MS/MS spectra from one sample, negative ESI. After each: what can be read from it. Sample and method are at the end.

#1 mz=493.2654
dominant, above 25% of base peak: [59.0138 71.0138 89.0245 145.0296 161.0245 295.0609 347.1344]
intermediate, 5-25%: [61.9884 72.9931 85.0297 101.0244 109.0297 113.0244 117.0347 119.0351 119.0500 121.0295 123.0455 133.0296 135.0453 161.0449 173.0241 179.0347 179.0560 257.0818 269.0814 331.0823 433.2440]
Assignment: Tentative composition C23H41O11-. Energy setting: 27.5.
Peaks: 59.0138 C2H3O2-; 71.0138 C3H3O2-; 72.9931 C2HO3-; 85.0297 C4H5O2-; 89.0245 C3H5O3-; 101.0244 C4H5O3-; 109.0297 C6H5O2-; 113.0244 C5H5O3-; 117.0347 C8H5O-; 119.0351 C4H7O4-; 119.0500 C8H7O-; 121.0295 C7H5O2-; 123.0455 C7H7O2-; 133.0296 C8H5O2-; 135.0453 C8H7O2-; 145.0296 C9H5O2-; 161.0245 C9H5O3-; 179.0347 C9H7O4-; 179.0560 C6H11O6-; 257.0818 C15H13O4-

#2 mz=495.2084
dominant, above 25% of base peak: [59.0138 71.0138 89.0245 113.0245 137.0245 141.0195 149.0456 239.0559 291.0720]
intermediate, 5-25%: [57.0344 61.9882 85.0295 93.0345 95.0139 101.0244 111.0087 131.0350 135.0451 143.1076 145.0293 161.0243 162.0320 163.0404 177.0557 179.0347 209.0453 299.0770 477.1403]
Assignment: Small ions: 143.1076 C8H15O2-, 141.0195 C6H5O4-, 113.0245 C5H5O3-, 111.0087 C5H3O3-, 101.0244 C4H5O3-, 95.0139 C5H3O2-, 93.0345 C6H5O-, 89.0245 C3H5O3-, 85.0295 C4H5O2-, 71.0138 C3H3O2-, 59.0138 C2H3O2-, 57.0344 C3H5O-. Often a marker: 113.0245 (hexuronic acid or hexose fragment), 89.0245 (lactate); isomers are possible. Formula: undetermined. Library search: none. Energy setting: 27.5.

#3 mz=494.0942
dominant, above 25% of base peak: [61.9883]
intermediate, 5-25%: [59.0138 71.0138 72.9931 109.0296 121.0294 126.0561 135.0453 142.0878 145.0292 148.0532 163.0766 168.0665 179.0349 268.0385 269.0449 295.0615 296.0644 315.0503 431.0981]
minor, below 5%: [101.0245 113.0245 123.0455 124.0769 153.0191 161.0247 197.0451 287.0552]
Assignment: Small ions: 168.0665 C8H10NO3-, 142.0878 C7H12NO2-, 126.0561 C6H8NO2-, 121.0294 C7H5O2-, 109.0296 C6H5O2-, 72.9931 C2HO3-, 71.0138 C3H3O2-, 59.0138 C2H3O2-. Formula: undetermined. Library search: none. Energy setting: 27.5.

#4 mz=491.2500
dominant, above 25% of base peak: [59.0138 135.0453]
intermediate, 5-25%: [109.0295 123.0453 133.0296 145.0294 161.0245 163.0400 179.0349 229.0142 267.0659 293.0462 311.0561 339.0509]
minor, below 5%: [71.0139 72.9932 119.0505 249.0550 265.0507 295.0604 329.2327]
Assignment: Tentative composition C23H39O11-. Energy setting: 27.5.
Peaks: 59.0138 C2H3O2-; 109.0295 C6H5O2-; 119.0505 C8H7O-; 123.0453 C7H7O2-; 133.0296 C8H5O2-; 135.0453 C8H7O2-; 145.0294 C9H5O2-; 161.0245 C9H5O3-; 163.0400 C9H7O3-; 179.0349 C9H7O4-

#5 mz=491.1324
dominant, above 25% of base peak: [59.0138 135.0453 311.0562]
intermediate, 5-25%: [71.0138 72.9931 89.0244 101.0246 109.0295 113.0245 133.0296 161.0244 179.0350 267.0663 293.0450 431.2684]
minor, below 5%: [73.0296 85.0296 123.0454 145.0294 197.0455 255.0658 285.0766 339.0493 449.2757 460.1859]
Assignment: Formula candidates: C20H28O12P-, score 0.68. The first would be C20H29O12P as [M-H]-. Assuming C20H28O12P-: fragment formulas: 339.0493 C11H16O10P-, 311.0562 C17H11O6-, 267.0663 C16H11O4-, 179.0350 C9H7O4-, 161.0244 C9H5O3-, 135.0453 C8H7O2-, 133.0296 C8H5O2-, 113.0245 C5H5O3-, 109.0295 C6H5O2-, 101.0246 C4H5O3-, 89.0244 C3H5O3-, 73.0296 C3H5O2-, 72.9931 C2HO3-, 71.0138 C3H3O2-, 59.0138 C2H3O2-. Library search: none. Energy setting: 27.5.

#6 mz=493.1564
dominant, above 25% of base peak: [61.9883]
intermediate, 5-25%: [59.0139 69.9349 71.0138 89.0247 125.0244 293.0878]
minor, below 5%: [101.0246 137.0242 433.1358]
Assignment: Small ions: 125.0244 C6H5O3-, 89.0247 C3H5O3-, 71.0138 C3H3O2-, 59.0139 C2H3O2-. Formula: undetermined. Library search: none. Energy setting: 27.5.

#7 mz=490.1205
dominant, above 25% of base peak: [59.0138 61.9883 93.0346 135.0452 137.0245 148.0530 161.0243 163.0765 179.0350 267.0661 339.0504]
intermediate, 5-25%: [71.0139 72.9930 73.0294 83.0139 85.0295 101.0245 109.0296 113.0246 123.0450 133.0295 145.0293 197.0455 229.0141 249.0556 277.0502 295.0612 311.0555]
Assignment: Tentative composition C19H24NO14-. Energy setting: 27.5.
Peaks: 59.0138 C2H3O2-; 71.0139 C3H3O2-; 72.9930 C2HO3-; 73.0294 C3H5O2-; 83.0139 C4H3O2-; 85.0295 C4H5O2-; 93.0346 C6H5O-; 101.0245 C4H5O3-; 109.0296 C6H5O2-; 113.0246 C5H5O3-; 123.0450 C7H7O2-; 133.0295 C8H5O2-; 135.0452 C8H7O2-; 137.0245 C7H5O3-; 145.0293 C9H5O2-; 148.0530 C9H8O2-•; 161.0243 C9H5O3-; 163.0765 C10H11O2-; 179.0350 C9H7O4-; 197.0455 C9H9O5-; 249.0556 C16H9O3-; 267.0661 C16H11O4-; 295.0612 C17H11O5- loss of C2H13NO9

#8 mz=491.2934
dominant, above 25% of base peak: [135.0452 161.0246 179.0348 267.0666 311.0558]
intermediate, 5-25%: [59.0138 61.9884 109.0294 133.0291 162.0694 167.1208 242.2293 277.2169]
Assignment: Small ions: 109.0294 C6H5O2-, 59.0138 C2H3O2-. Formula: undetermined. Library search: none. Energy setting: 27.5.

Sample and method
Species named by the depositors: Perilla frutescens
MS platform: Q Exactive
Dataset: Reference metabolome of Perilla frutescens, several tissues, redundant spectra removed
